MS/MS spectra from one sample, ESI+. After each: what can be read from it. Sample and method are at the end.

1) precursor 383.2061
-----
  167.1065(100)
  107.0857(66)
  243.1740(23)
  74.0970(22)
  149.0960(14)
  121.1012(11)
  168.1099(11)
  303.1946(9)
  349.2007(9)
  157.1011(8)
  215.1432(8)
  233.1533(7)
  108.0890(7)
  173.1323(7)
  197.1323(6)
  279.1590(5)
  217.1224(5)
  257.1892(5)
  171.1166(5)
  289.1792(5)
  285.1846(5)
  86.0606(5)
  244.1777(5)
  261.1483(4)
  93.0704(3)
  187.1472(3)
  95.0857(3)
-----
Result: Best ion formula, uncertain: C20H31O7+. Observed at 5.8 min.
Fragment ions: 107.0857: C8H11+ | 157.1011: C12H13+ | 167.1065: C10H15O2+ | 171.1166: C13H15+ | 197.1323: C15H17+ | 215.1432: C15H19O+ | 217.1224: C14H17O2+ | 233.1533: C15H21O2+ | 243.1740: C17H23O+ | 261.1483: C16H21O3+ | 279.1590: C16H23O4+ | 285.1846: C19H25O2+ (loss of CH6O5)

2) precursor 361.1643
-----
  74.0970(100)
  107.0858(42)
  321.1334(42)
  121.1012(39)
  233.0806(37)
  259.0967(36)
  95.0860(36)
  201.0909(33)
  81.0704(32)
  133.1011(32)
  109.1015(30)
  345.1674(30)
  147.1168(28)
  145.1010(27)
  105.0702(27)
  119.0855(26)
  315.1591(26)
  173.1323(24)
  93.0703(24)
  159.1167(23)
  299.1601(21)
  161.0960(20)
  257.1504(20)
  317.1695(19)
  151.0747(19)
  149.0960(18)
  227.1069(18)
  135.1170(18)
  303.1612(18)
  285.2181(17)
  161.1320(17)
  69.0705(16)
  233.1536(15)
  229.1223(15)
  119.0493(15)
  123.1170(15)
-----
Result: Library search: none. No confident formula. Neutral losses: CH2O2 to 315.1591, C5H8O4 to 229.1223. By mass alone: 161.0960 C11H13O+, 119.0855 C9H11+, 109.1015 C8H13+, 107.0858 C8H11+, 105.0702 C8H9+, 95.0860 C7H11+, 93.0703 C7H9+, 81.0704 C6H9+, 74.0970 C4H12N+, 69.0705 C5H9+. Observed at 5.9 min.

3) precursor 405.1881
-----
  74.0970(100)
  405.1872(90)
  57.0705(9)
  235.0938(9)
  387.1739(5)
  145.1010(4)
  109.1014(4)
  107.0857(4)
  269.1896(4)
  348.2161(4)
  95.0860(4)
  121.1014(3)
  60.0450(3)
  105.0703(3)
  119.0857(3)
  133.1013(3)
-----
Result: Best ion formula, uncertain: C20H30NaO7+. Some main peaks are unassigned, so the spectrum may be mixed. Observed at 5.8 min.

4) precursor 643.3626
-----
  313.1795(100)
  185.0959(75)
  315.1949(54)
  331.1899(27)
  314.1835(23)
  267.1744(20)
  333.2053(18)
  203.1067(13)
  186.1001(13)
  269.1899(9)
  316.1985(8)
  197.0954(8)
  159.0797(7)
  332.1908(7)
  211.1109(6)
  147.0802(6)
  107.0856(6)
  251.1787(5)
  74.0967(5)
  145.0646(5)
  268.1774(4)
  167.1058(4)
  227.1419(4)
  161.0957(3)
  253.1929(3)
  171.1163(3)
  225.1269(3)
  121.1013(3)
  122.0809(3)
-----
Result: Best ion formula, uncertain: C40H51O7+. Another ion of the same compound would help confirm this. Observed at 6.0 min.
Fragment ions: 107.0856: C8H11+ | 145.0646: C10H9O+ | 147.0802: C10H11O+ | 159.0797: C11H11O+ | 185.0959: C13H13O+ | 203.1067: C13H15O2+ | 267.1744: C19H23O+ | 269.1899: C19H25O+ | 313.1795: C20H25O3+ | 331.1899: C20H27O4+

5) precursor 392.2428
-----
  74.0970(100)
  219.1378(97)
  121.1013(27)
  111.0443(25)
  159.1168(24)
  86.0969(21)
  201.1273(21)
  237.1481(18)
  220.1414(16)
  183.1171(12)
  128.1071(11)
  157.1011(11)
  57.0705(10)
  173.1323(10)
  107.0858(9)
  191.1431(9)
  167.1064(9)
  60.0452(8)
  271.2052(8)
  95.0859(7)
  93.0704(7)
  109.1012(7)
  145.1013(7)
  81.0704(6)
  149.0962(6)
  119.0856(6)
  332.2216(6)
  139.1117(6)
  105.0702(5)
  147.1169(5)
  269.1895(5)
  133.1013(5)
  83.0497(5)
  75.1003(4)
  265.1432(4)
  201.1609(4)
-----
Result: Best ion formula, uncertain: C22H34NO5+. Observed at 5.9 min.
Fragment ions: 57.0705: C4H9+ | 60.0452: C2H6NO+ | 74.0970: C4H12N+ | 81.0704: C6H9+ | 83.0497: C5H7O+ | 86.0969: C5H12N+ | 93.0704: C7H9+ | 95.0859: C7H11+ | 105.0702: C8H9+ | 107.0858: C8H11+ | 109.1012: C8H13+ | 111.0443: C6H7O2+ | 119.0856: C9H11+ | 128.1071: C7H14NO+ | 139.1117: C9H15O+ | 157.1011: C12H13+ | 167.1064: C10H15O2+ | 183.1171: C14H15+ | 191.1431: C13H19O+ | 201.1273: C14H17O+ | 219.1378: C14H19O2+ | 237.1481: C14H21O3+ | 265.1432: C15H21O4+ | 269.1895: C19H25O+ | 271.2052: C19H27O+ | 332.2216: C20H30NO3+ (loss of C2H4O2)

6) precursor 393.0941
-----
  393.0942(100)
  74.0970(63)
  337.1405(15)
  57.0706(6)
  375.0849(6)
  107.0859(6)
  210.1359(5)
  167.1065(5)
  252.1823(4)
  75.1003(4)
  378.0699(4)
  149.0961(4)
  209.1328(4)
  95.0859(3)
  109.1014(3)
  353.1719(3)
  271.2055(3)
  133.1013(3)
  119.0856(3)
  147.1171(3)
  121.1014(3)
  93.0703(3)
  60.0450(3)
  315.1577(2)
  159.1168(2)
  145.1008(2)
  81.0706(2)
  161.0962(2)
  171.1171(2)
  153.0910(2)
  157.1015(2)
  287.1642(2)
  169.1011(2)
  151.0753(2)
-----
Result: Ion formula C20H18NaO7+; adduct and structure open. Another ion of the same compound would help confirm this. Observed at 6.0 min.

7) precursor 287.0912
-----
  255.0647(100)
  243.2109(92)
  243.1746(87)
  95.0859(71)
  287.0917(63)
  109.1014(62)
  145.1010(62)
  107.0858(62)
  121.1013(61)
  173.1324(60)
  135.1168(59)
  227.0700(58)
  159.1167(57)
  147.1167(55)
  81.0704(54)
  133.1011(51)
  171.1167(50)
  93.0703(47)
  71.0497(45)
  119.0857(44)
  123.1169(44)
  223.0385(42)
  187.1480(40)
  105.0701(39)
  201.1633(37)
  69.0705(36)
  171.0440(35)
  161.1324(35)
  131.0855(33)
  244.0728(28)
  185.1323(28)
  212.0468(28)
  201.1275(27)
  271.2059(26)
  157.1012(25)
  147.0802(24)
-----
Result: Best ion formula, uncertain: C16H15O5+. Observed at 5.8 min.

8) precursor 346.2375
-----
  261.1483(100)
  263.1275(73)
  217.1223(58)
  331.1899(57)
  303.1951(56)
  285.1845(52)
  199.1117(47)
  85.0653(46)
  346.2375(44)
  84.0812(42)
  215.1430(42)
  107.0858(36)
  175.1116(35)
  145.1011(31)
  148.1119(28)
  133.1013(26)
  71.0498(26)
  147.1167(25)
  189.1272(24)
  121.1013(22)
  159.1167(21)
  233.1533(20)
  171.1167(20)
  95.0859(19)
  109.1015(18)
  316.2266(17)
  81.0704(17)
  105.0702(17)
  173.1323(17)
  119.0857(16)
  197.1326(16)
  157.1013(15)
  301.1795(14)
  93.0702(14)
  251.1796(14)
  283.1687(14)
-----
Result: Ion formula C21H32NO3+; adduct and structure open. This scan alone may not settle the call. Observed at 6.0 min.
Fragment ions: 71.0498: C4H7O+ | 81.0704: C6H9+ | 84.0812: C5H10N+ | 85.0653: C5H9O+ | 93.0702: C7H9+ | 95.0859: C7H11+ | 105.0702: C8H9+ | 107.0858: C8H11+ | 109.1015: C8H13+ | 119.0857: C9H11+ | 148.1119: C10H14N+ | 157.1013: C12H13+ | 171.1167: C13H15+ | 175.1116: C12H15O+ | 189.1272: C13H17O+ | 197.1326: C15H17+ | 199.1117: C14H15O+ | 215.1430: C15H19O+ | 217.1223: C14H17O2+ | 233.1533: C15H21O2+ | 251.1796: C19H23+ (loss of C2H9NO3) | 261.1483: C16H21O3+ (loss of C5H11N) | 285.1845: C19H25O2+ (loss of C2H7NO) | 301.1795: C19H25O3+ (loss of C2H7N) | 303.1951: C19H27O3+ (loss of C2H5N) | 346.2375: precursor

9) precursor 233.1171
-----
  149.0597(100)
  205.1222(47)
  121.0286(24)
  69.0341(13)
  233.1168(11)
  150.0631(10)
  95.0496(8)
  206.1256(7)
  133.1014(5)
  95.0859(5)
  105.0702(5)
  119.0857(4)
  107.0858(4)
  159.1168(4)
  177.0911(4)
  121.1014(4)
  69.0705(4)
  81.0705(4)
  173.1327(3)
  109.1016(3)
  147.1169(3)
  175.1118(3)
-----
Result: Tentatively 5-(4-ethoxyphenyl)-3-methyl-5-oxopentanoic acid, CCOc1ccc(C(=O)CC(C)CC(=O)O)cc1 or a related isomer (C14H18O4, [M+H-H2O]+). Observed at 5.9 min.
Ranked candidates for C14H18O4 [M+H-H2O]+: 5-(4-ethoxyphenyl)-3-methyl-5-oxopentanoic acid, CCOc1ccc(C(=O)CC(C)CC(=O)O)cc1 0.27 | something else 0.73
Fragment ions: 69.0341: C4H5O+ | 95.0496: C6H7O+ | 95.0859: C7H11+ | 105.0702: C8H9+ | 107.0858: C8H11+ | 119.0857: C9H11+ | 121.0286: C7H5O2+ | 149.0597: C9H9O2+ (loss of C5H8O) | 205.1222: C13H17O2+ (loss of CO) | 233.1168: precursor

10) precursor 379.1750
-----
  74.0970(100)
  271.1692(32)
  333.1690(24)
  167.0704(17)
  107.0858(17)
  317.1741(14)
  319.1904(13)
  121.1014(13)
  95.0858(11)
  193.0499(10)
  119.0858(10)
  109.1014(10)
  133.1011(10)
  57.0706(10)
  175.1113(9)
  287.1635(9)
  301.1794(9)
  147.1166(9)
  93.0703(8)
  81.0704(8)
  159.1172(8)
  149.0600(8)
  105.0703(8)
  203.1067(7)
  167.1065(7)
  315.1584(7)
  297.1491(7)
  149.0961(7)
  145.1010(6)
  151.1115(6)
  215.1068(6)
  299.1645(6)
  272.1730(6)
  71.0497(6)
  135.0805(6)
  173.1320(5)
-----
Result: C20H27O7+; most likely C20H26O7 as [M+H]+. No structure assigned. Observed at 5.6 min.

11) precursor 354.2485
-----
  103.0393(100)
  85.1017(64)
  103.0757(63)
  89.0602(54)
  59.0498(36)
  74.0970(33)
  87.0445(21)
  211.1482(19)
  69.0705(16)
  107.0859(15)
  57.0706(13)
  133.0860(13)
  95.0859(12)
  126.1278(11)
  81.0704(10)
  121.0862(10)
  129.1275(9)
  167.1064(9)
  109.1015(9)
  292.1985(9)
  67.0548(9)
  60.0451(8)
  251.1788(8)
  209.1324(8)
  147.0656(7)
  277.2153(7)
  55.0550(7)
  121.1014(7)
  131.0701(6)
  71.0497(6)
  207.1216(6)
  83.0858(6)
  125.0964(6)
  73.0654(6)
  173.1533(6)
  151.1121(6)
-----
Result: Best ion formula, uncertain: C16H36NO7+. Observed at 5.9 min.
Fragment ions: 55.0550: C4H7+ | 57.0706: C4H9+ | 59.0498: C3H7O+ | 60.0451: C2H6NO+ | 67.0548: C5H7+ | 69.0705: C5H9+ | 71.0497: C4H7O+ | 73.0654: C4H9O+ | 74.0970: C4H12N+ | 81.0704: C6H9+ | 83.0858: C6H11+ | 85.1017: C6H13+ | 87.0445: C4H7O2+ | 89.0602: C4H9O2+ | 95.0859: C7H11+ | 103.0393: C4H7O3+ | 103.0757: C5H11O2+ | 107.0859: C8H11+ | 109.1015: C8H13+ | 125.0964: C8H13O+ | 126.1278: C8H16N+ | 129.1275: C8H17O+ | 131.0701: C6H11O3+ | 147.0656: C6H11O4+ | 151.1121: C10H15O+ | 167.1064: C10H15O2+ | 173.1533: C10H21O2+

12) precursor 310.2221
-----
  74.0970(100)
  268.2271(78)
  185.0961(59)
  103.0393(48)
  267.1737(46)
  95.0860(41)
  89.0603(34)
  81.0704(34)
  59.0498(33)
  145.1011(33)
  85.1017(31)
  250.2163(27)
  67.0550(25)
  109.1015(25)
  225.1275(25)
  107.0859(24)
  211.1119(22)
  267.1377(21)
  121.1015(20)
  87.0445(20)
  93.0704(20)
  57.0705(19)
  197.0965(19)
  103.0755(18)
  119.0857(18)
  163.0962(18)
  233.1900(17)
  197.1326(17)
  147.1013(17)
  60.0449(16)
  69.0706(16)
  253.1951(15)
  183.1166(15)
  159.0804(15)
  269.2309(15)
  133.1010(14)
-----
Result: Ion formula C14H32NO6+; adduct and structure open. This scan alone may not settle the call. Observed at 5.8 min.
Fragment ions: 57.0705: C4H9+ | 59.0498: C3H7O+ | 67.0550: C5H7+ | 69.0706: C5H9+ | 81.0704: C6H9+ | 85.1017: C6H13+ | 87.0445: C4H7O2+ | 89.0603: C4H9O2+ | 93.0704: C7H9+ | 95.0860: C7H11+ | 103.0393: C4H7O3+ | 103.0755: C5H11O2+ | 107.0859: C8H11+ | 109.1015: C8H13+ | 119.0857: C9H11+ | 147.1013: C7H15O3+ | 159.0804: C11H11O+ | 163.0962: C7H15O4+

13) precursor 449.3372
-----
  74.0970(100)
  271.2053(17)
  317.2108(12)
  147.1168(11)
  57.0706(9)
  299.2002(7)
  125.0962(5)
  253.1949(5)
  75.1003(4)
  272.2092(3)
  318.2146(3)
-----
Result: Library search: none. Candidate ion formulas, none certain: C26H45N2O4+ (score 0.56, explains 76%). The first would be C26H44N2O4 as [M+H]+. Under C26H45N2O4+: fragments: 317.2108 C20H29O3+, 271.2053 C19H27O+, 125.0962 C8H13O+, 74.0970 C4H12N+, 57.0706 C4H9+. Observed at 5.7 min.

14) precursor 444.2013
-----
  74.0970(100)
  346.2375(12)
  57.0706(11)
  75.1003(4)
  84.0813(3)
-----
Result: Best ion formula, uncertain: C24H30NO7+. Observed at 6.0 min.
Fragment ions: 57.0706: C4H9+ | 74.0970: C4H12N+

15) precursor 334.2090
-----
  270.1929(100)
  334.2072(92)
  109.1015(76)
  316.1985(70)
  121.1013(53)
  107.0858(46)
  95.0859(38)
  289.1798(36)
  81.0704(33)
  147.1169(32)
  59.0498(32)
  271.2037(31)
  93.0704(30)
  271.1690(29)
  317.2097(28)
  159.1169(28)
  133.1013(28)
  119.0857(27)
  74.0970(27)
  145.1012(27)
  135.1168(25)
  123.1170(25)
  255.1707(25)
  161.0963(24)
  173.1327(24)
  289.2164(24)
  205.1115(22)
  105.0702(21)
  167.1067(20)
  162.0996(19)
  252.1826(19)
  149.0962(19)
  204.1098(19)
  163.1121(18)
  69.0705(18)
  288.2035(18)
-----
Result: C20H29O4+; most likely C20H28O4 as [M+H]+. No structure assigned. What was isolated is the M+1 isotope of that ion. Observed at 6.0 min.

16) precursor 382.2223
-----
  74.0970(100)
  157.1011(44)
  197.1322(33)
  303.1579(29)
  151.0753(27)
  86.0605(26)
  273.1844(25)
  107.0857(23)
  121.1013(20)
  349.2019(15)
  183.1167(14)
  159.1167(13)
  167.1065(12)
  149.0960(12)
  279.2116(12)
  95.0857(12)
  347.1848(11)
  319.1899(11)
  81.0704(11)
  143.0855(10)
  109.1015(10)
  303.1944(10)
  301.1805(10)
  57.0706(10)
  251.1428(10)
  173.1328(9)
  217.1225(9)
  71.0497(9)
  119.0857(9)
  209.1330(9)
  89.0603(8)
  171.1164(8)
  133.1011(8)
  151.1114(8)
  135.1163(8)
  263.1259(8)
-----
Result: Best ion formula, uncertain: C20H32NO6+. Observed at 5.7 min.
Fragment ions: 57.0706: C4H9+ | 71.0497: C4H7O+ | 81.0704: C6H9+ | 89.0603: C4H9O2+ | 95.0857: C7H11+ | 107.0857: C8H11+ | 109.1015: C8H13+ | 119.0857: C9H11+ | 143.0855: C11H11+ | 151.0753: C9H11O2+ | 151.1114: C10H15O+ | 157.1011: C12H13+ | 167.1065: C10H15O2+ | 171.1164: C13H15+ | 183.1167: C14H15+ | 197.1322: C15H17+ | 209.1330: C16H17+ | 217.1225: C14H17O2+ | 251.1428: C18H19O+ | 273.1844: C18H25O2+ | 301.1805: C19H25O3+ (loss of CH7NO3) | 319.1899: C19H27O4+ (loss of CH5NO2) | 347.1848: C20H27O5+ (loss of H2O + NH3)

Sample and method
Source given for the study: environmental samples
MS platform: Q Exactive HF
Study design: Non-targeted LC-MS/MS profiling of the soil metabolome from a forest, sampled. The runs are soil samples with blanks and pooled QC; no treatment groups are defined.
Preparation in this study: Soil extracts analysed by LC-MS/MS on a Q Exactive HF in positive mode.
Run details: method: positive mode LC-MS/MS, Q Exactive HF; setting: forest; material: forest soil
Data set: Tuebingen Forest Soil Meta-Metabolome
